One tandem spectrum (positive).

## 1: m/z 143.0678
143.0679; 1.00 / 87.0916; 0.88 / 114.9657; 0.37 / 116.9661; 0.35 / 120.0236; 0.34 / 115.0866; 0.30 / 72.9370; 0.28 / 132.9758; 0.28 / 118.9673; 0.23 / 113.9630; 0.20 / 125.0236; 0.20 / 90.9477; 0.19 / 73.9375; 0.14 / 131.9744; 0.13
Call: No annotation. Retention 3.2 min.

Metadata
Source: Homo sapiens
Run details: method: LC-MS/MS positive, data-dependent MS2 setting IE0; material: serum
Title: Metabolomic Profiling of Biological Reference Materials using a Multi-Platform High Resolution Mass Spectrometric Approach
Tags: Metabolomics, Biofluid
